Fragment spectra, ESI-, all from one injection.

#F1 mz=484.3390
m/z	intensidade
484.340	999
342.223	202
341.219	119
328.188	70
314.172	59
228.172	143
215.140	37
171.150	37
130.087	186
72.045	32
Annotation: Ion C25H46N3O6-, likely [M-H]- of C25H47N3O6; structure open. This scan alone may not settle the call.
Peak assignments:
- 484.340 C25H46N3O6- (precursor)
- 328.188 C15H26N3O5-
- 314.172 C14H24N3O5-
- 228.172 C11H22N3O2-
- 215.140 C10H19N2O3-
- 171.150 C9H19N2O-
- 130.087 C6H12NO2-
- 72.045 C3H6NO-

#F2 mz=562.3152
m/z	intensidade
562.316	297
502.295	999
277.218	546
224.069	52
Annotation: Ion C27H49NO9P-, likely [M+HCOO]- of C26H48NO7P; structure open. Class: Glycerophospholipids.
Peak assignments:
- 562.316 C27H49NO9P- (precursor)
- 502.295 C25H45NO7P- (loss of C2H4O2)
- 277.218 C18H29O2-
- 224.069 C7H15NO5P-

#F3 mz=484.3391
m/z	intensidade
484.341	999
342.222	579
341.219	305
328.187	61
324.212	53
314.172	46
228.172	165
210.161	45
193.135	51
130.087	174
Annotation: Ion formula C25H46N3O6-; adduct and structure open. This scan alone may not settle the call.

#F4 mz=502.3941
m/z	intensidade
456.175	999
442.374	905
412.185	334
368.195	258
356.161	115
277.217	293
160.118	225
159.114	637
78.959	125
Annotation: Losses from the precursor: C2H4O2 to 442.374. Fragments with one fitting formula: 159.114 C7H15N2O2-.

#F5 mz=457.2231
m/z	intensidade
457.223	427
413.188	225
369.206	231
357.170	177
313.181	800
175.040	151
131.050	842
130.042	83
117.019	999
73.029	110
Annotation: Best ion formula, uncertain: C26H33O7-.
Peak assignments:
- 457.223 C26H33O7- (precursor)
- 313.181 C20H25O3-
- 175.040 C10H7O3-
- 131.050 C9H7O-
- 117.019 C4H5O4-
- 73.029 C3H5O2-

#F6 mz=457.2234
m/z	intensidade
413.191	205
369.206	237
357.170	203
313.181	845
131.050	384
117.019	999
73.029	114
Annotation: Best ion formula, uncertain: C26H33O7-.
Peak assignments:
- 369.206 C23H29O4- (loss of C3H4O3)
- 357.170 C21H25O5-
- 313.181 C20H25O3-
- 131.050 C9H7O-
- 117.019 C4H5O4-
- 73.029 C3H5O2-

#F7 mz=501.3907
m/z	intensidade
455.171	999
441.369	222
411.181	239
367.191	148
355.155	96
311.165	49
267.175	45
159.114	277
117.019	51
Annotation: Losses from the precursor: C2H4O2 to 441.369. Fragments with one fitting formula: 159.114 C7H15N2O2-, 117.019 C4H5O4-.

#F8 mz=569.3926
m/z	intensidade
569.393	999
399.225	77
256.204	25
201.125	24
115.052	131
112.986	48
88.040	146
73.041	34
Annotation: Best ion formula, uncertain: C29H53N4O7-.
Peak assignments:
- 569.393 C29H53N4O7- (precursor)
- 399.225 C18H31N4O6-
- 256.204 C13H26N3O2-
- 201.125 C9H17N2O3-
- 115.052 C4H7N2O2-
- 88.040 C3H6NO2-
- 73.041 C2H5N2O-

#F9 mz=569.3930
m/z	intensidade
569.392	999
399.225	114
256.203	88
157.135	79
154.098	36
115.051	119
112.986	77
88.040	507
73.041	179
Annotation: Best ion formula, uncertain: C29H53N4O7-.
Peak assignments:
- 569.392 C29H53N4O7- (precursor)
- 399.225 C18H31N4O6-
- 256.203 C13H26N3O2-
- 157.135 C8H17N2O-
- 154.098 C7H12N3O-
- 115.051 C4H7N2O2-
- 88.040 C3H6NO2-
- 73.041 C2H5N2O-

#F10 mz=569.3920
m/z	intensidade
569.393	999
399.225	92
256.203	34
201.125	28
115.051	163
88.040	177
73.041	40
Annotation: Best ion formula, uncertain: C29H53N4O7-.
Peak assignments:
- 569.393 C29H53N4O7- (precursor)
- 399.225 C18H31N4O6-
- 256.203 C13H26N3O2-
- 201.125 C9H17N2O3-
- 115.051 C4H7N2O2-
- 88.040 C3H6NO2-
- 73.041 C2H5N2O-

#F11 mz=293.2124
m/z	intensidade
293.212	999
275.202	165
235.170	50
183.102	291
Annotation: Tentatively the lipid FA 18:3;O (C18H30O3, [M-H]-).
Peak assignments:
- 293.212 C18H29O3- (precursor)
- 275.202 C18H27O2- (loss of H2O)
- 235.170 C15H23O2- (loss of C3H6O)
- 183.102 C10H15O3-

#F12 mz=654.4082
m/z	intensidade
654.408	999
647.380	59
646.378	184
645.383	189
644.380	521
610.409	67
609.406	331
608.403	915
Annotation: Ion formula C32H56N5O9-; adduct and structure open. This scan alone may not settle the call.

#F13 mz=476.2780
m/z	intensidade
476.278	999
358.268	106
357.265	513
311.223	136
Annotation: Ion formula C23H43NO7P-; adduct and structure open. This scan alone may not settle the call.

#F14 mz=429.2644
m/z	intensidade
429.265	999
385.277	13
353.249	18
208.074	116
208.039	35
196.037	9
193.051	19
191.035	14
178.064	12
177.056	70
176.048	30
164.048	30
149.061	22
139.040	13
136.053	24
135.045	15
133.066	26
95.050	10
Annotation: Ion C26H37O5-, likely [M-H]- of C26H38O5; structure open. Class: Prenol lipids.
Peak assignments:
- 429.265 C26H37O5- (precursor)
- 353.249 C24H33O2- (loss of C2H4O3)
- 208.074 C11H12O4-•
- 193.051 C10H9O4-
- 191.035 C10H7O4-
- 178.064 C10H10O3-•
- 177.056 C10H9O3-
- 176.048 C10H8O3-•
- 164.048 C9H8O3-•
- 149.061 C9H9O2-
- 139.040 C7H7O3-
- 136.053 C8H8O2-•
- 135.045 C8H7O2-
- 133.066 C9H9O-
- 95.050 C6H7O-
Candidates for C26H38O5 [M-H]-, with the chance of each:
- COC(=O)C1=C(C)C(C)(CC=C(C)CCC=C(C)CCC2OC2(C)C)C(=O)C(C)=C1O (0.25)
- C=C1CCC(O)C(C)(C)C1CCC(C)=CCC1(C)C(=O)C(C)=C(O)C(C(=O)OC)=C1C (0.23)
- Simplicissin, COC(=O)C1=C(C)C2(C)CC3(OC2=C(C)C1=O)C(C)CCC1C(C)(C)C(O)CCC13C (0.05)
- COC(=O)C1=C(O)C(C)(CC=C(C)CCC=C(C)CCC2OC2(C)C)C(=O)C(C)=C1C (0.04)
- other (0.43)

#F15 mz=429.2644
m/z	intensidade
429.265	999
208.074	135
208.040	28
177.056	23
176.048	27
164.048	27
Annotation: Ion C26H37O5-, likely [M-H]- of C26H38O5; structure open. Class: Prenol lipids.
Peak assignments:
- 429.265 C26H37O5- (precursor)
- 208.074 C11H12O4-•
- 177.056 C10H9O3-
- 176.048 C10H8O3-•
- 164.048 C9H8O3-•
Candidates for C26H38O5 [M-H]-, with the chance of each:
- COC(=O)C1=C(C)C(C)(CC=C(C)CCC=C(C)CCC2OC2(C)C)C(=O)C(C)=C1O (0.25)
- C=C1CCC(O)C(C)(C)C1CCC(C)=CCC1(C)C(=O)C(C)=C(O)C(C(=O)OC)=C1C (0.23)
- Simplicissin, COC(=O)C1=C(C)C2(C)CC3(OC2=C(C)C1=O)C(C)CCC1C(C)(C)C(O)CCC13C (0.05)
- COC(=O)C1=C(O)C(C)(CC=C(C)CCC=C(C)CCC2OC2(C)C)C(=O)C(C)=C1C (0.04)
- other (0.43)

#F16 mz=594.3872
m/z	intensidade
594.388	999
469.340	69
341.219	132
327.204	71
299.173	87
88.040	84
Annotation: Ion C30H52N5O7-, likely [M-H]- of C30H53N5O7; structure open. Class: Peptidomimetics. This scan alone may not settle the call.
Peak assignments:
- 594.388 C30H52N5O7- (precursor)
- 469.340 C24H45N4O5-
- 341.219 C16H29N4O4-
- 327.204 C15H27N4O4-
- 299.173 C13H23N4O4-
- 88.040 C3H6NO2-
Candidates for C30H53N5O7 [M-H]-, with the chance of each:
- emericellamide C, CCCCCCCC1OC(=O)C(C)NC(=O)C(C)NC(=O)C(CC(C)C)NC(=O)C(C(C)C)NC(=O)CNC(=O)C1C (0.06)
- emericellamide D, CCCCCCC(C)C1CC(=O)NCC(=O)NC(C(C)C)C(=O)NC(CC(C)C)C(=O)NC(C)C(=O)NC(C)C(=O)O1 (0.06)
- CCCCCCCCCC1OC(=O)C(C)NC(=O)C(C)NC(=O)C(CC(C)C)NC(=O)C(C(C)C)NC(=O)CNC1=O (in silico) (0.04)
- CCCCCCC(C)C1OC(=O)CNC(=O)C(C)NC(=O)C(CC(C)C)NC(=O)C(C(C)C)NC(=O)CNC(=O)C1C (0.03)
- CCCCCCCCC1CC(=O)NCC(=O)NC(C(C)C)C(=O)NC(CC(C)C)C(=O)NC(C)C(=O)NC(C)C(=O)O1 (in silico) (0.03)
- other (0.78)

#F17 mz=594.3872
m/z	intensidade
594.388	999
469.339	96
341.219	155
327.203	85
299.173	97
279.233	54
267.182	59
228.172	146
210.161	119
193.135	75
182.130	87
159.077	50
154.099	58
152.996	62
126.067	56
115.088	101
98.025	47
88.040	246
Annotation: Ion C30H52N5O7-, likely [M-H]- of C30H53N5O7; structure open. Class: Peptidomimetics.
Peak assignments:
- 594.388 C30H52N5O7- (precursor)
- 469.339 C24H45N4O5-
- 341.219 C16H29N4O4-
- 327.203 C15H27N4O4-
- 299.173 C13H23N4O4-
- 279.233 C18H31O2-
- 228.172 C11H22N3O2-
- 210.161 C11H20N3O-
- 193.135 C11H17N2O-
- 182.130 C9H16N3O-
- 159.077 C6H11N2O3-
- 154.099 C7H12N3O-
- 126.067 C5H8N3O-
- 115.088 C5H11N2O-
- 98.025 C4H4NO2-
- 88.040 C3H6NO2-
Candidates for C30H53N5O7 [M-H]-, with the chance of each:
- emericellamide C, CCCCCCCC1OC(=O)C(C)NC(=O)C(C)NC(=O)C(CC(C)C)NC(=O)C(C(C)C)NC(=O)CNC(=O)C1C (0.07)
- emericellamide D, CCCCCCC(C)C1CC(=O)NCC(=O)NC(C(C)C)C(=O)NC(CC(C)C)C(=O)NC(C)C(=O)NC(C)C(=O)O1 (0.06)
- CCCCCCCCCC1OC(=O)C(C)NC(=O)C(C)NC(=O)C(CC(C)C)NC(=O)C(C(C)C)NC(=O)CNC1=O (in silico) (0.05)
- CCCCCCC(C)C1OC(=O)CNC(=O)C(C)NC(=O)C(CC(C)C)NC(=O)C(C(C)C)NC(=O)CNC(=O)C1C (0.03)
- CCCCCCCCC1CC(=O)NCC(=O)NC(C(C)C)C(=O)NC(CC(C)C)C(=O)NC(C)C(=O)NC(C)C(=O)O1 (in silico) (0.03)
- other (0.76)

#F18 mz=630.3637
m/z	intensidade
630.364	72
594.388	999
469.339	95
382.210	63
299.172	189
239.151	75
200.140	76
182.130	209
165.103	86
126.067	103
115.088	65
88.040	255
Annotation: Ion C30H53ClN5O7-, likely [M+Cl]- of C30H53N5O7; structure open. Class: Peptidomimetics.
Peak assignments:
- 630.364 C30H53ClN5O7- (precursor)
- 594.388 C30H52N5O7- (loss of HCl)
- 469.339 C24H45N4O5-
- 382.210 C17H28N5O5-
- 299.172 C13H23N4O4-
- 200.140 C9H18N3O2-
- 182.130 C9H16N3O-
- 165.103 C9H13N2O-
- 126.067 C5H8N3O-
- 115.088 C5H11N2O-
- 88.040 C3H6NO2-
Candidates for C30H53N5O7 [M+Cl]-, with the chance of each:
- emericellamide C, CCCCCCCC1OC(=O)C(C)NC(=O)C(C)NC(=O)C(CC(C)C)NC(=O)C(C(C)C)NC(=O)CNC(=O)C1C (0.10)
- emericellamide D, CCCCCCC(C)C1CC(=O)NCC(=O)NC(C(C)C)C(=O)NC(CC(C)C)C(=O)NC(C)C(=O)NC(C)C(=O)O1 (0.06)
- other (0.84)

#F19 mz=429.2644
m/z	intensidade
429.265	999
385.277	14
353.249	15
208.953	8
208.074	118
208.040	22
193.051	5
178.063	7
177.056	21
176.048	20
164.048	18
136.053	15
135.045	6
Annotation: Ion C26H37O5-, likely [M-H]- of C26H38O5; structure open. Class: Prenol lipids.
Peak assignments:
- 429.265 C26H37O5- (precursor)
- 353.249 C24H33O2- (loss of C2H4O3)
- 208.074 C11H12O4-•
- 193.051 C10H9O4-
- 177.056 C10H9O3-
- 176.048 C10H8O3-•
- 164.048 C9H8O3-•
- 136.053 C8H8O2-•
- 135.045 C8H7O2-
Candidates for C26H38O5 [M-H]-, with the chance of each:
- COC(=O)C1=C(C)C(C)(CC=C(C)CCC=C(C)CCC2OC2(C)C)C(=O)C(C)=C1O (0.25)
- C=C1CCC(O)C(C)(C)C1CCC(C)=CCC1(C)C(=O)C(C)=C(O)C(C(=O)OC)=C1C (0.23)
- Simplicissin, COC(=O)C1=C(C)C2(C)CC3(OC2=C(C)C1=O)C(C)CCC1C(C)(C)C(O)CCC13C (0.05)
- COC(=O)C1=C(O)C(C)(CC=C(C)CCC=C(C)CCC2OC2(C)C)C(=O)C(C)=C1C (0.04)
- other (0.43)

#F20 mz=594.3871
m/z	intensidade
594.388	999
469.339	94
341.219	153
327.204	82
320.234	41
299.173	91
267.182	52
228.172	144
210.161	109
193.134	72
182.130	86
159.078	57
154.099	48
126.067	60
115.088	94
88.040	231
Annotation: Ion C30H52N5O7-, likely [M-H]- of C30H53N5O7; structure open. Class: Peptidomimetics.
Peak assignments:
- 594.388 C30H52N5O7- (precursor)
- 469.339 C24H45N4O5-
- 341.219 C16H29N4O4-
- 327.204 C15H27N4O4-
- 320.234 C18H30N3O2-
- 299.173 C13H23N4O4-
- 228.172 C11H22N3O2-
- 210.161 C11H20N3O-
- 193.134 C11H17N2O-
- 182.130 C9H16N3O-
- 159.078 C6H11N2O3-
- 154.099 C7H12N3O-
- 126.067 C5H8N3O-
- 115.088 C5H11N2O-
- 88.040 C3H6NO2-
Candidates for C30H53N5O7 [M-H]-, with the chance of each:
- emericellamide C, CCCCCCCC1OC(=O)C(C)NC(=O)C(C)NC(=O)C(CC(C)C)NC(=O)C(C(C)C)NC(=O)CNC(=O)C1C (0.07)
- emericellamide D, CCCCCCC(C)C1CC(=O)NCC(=O)NC(C(C)C)C(=O)NC(CC(C)C)C(=O)NC(C)C(=O)NC(C)C(=O)O1 (0.06)
- CCCCCCCCCC1OC(=O)C(C)NC(=O)C(C)NC(=O)C(CC(C)C)NC(=O)C(C(C)C)NC(=O)CNC1=O (in silico) (0.05)
- CCCCCCC(C)C1OC(=O)CNC(=O)C(C)NC(=O)C(CC(C)C)NC(=O)C(C(C)C)NC(=O)CNC(=O)C1C (0.03)
- CCCCCCCCC1CC(=O)NCC(=O)NC(C(C)C)C(=O)NC(CC(C)C)C(=O)NC(C)C(=O)NC(C)C(=O)O1 (in silico) (0.03)
- other (0.76)

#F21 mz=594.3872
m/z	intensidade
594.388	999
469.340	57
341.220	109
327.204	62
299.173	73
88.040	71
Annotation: Ion C30H52N5O7-, likely [M-H]- of C30H53N5O7; structure open. Class: Peptidomimetics. This scan alone may not settle the call.
Peak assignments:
- 594.388 C30H52N5O7- (precursor)
- 469.340 C24H45N4O5-
- 341.220 C16H29N4O4-
- 327.204 C15H27N4O4-
- 299.173 C13H23N4O4-
- 88.040 C3H6NO2-
Candidates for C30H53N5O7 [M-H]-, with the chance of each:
- emericellamide C, CCCCCCCC1OC(=O)C(C)NC(=O)C(C)NC(=O)C(CC(C)C)NC(=O)C(C(C)C)NC(=O)CNC(=O)C1C (0.06)
- emericellamide D, CCCCCCC(C)C1CC(=O)NCC(=O)NC(C(C)C)C(=O)NC(CC(C)C)C(=O)NC(C)C(=O)NC(C)C(=O)O1 (0.06)
- CCCCCCCCCC1OC(=O)C(C)NC(=O)C(C)NC(=O)C(CC(C)C)NC(=O)C(C(C)C)NC(=O)CNC1=O (in silico) (0.04)
- CCCCCCC(C)C1OC(=O)CNC(=O)C(C)NC(=O)C(CC(C)C)NC(=O)C(C(C)C)NC(=O)CNC(=O)C1C (0.03)
- CCCCCCCCC1CC(=O)NCC(=O)NC(C(C)C)C(=O)NC(CC(C)C)C(=O)NC(C)C(=O)NC(C)C(=O)O1 (in silico) (0.03)
- other (0.78)

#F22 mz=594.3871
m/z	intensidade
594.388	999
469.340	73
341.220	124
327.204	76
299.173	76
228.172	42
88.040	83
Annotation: Ion C30H52N5O7-, likely [M-H]- of C30H53N5O7; structure open. Class: Peptidomimetics. This scan alone may not settle the call.
Peak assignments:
- 594.388 C30H52N5O7- (precursor)
- 469.340 C24H45N4O5-
- 341.220 C16H29N4O4-
- 327.204 C15H27N4O4-
- 299.173 C13H23N4O4-
- 228.172 C11H22N3O2-
- 88.040 C3H6NO2-
Candidates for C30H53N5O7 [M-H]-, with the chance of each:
- emericellamide C, CCCCCCCC1OC(=O)C(C)NC(=O)C(C)NC(=O)C(CC(C)C)NC(=O)C(C(C)C)NC(=O)CNC(=O)C1C (0.06)
- emericellamide D, CCCCCCC(C)C1CC(=O)NCC(=O)NC(C(C)C)C(=O)NC(CC(C)C)C(=O)NC(C)C(=O)NC(C)C(=O)O1 (0.06)
- CCCCCCCCCC1OC(=O)C(C)NC(=O)C(C)NC(=O)C(CC(C)C)NC(=O)C(C(C)C)NC(=O)CNC1=O (in silico) (0.04)
- CCCCCCC(C)C1OC(=O)CNC(=O)C(C)NC(=O)C(CC(C)C)NC(=O)C(C(C)C)NC(=O)CNC(=O)C1C (0.03)
- CCCCCCCCC1CC(=O)NCC(=O)NC(C(C)C)C(=O)NC(CC(C)C)C(=O)NC(C)C(=O)NC(C)C(=O)O1 (in silico) (0.03)
- other (0.78)

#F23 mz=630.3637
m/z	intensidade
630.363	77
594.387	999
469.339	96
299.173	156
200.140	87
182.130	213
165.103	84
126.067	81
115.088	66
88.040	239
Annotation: Ion C30H53ClN5O7-, likely [M+Cl]- of C30H53N5O7; structure open. Class: Peptidomimetics.
Peak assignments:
- 630.363 C30H53ClN5O7- (precursor)
- 594.387 C30H52N5O7- (loss of HCl)
- 469.339 C24H45N4O5-
- 299.173 C13H23N4O4-
- 200.140 C9H18N3O2-
- 182.130 C9H16N3O-
- 165.103 C9H13N2O-
- 126.067 C5H8N3O-
- 115.088 C5H11N2O-
- 88.040 C3H6NO2-
Candidates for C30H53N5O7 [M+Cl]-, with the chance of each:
- emericellamide C, CCCCCCCC1OC(=O)C(C)NC(=O)C(C)NC(=O)C(CC(C)C)NC(=O)C(C(C)C)NC(=O)CNC(=O)C1C (0.10)
- emericellamide D, CCCCCCC(C)C1CC(=O)NCC(=O)NC(C(C)C)C(=O)NC(CC(C)C)C(=O)NC(C)C(=O)NC(C)C(=O)O1 (0.06)
- other (0.84)

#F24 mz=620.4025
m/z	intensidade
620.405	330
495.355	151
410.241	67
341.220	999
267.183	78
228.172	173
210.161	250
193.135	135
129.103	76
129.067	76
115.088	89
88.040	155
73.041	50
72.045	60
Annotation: Ion C32H54N5O7-, likely [M-H]- of C32H55N5O7; structure open. Class: Peptidomimetics.
Peak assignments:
- 620.405 C32H54N5O7- (precursor)
- 495.355 C26H47N4O5-
- 410.241 C19H32N5O5-
- 341.220 C16H29N4O4-
- 267.183 C13H23N4O2-
- 228.172 C11H22N3O2-
- 210.161 C11H20N3O-
- 193.135 C11H17N2O-
- 129.103 C6H13N2O-
- 129.067 C5H9N2O2-
- 115.088 C5H11N2O-
- 88.040 C3H6NO2-
- 73.041 C2H5N2O-
- 72.045 C3H6NO-

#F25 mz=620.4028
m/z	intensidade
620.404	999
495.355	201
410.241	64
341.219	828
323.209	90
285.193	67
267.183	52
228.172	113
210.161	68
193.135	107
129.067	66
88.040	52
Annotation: Ion C32H54N5O7-, likely [M-H]- of C32H55N5O7; structure open. Class: Peptidomimetics.
Peak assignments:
- 620.404 C32H54N5O7- (precursor)
- 495.355 C26H47N4O5-
- 410.241 C19H32N5O5-
- 341.219 C16H29N4O4-
- 323.209 C16H27N4O3-
- 285.193 C13H25N4O3-
- 267.183 C13H23N4O2-
- 228.172 C11H22N3O2-
- 210.161 C11H20N3O-
- 193.135 C11H17N2O-
- 129.067 C5H9N2O2-
- 88.040 C3H6NO2-
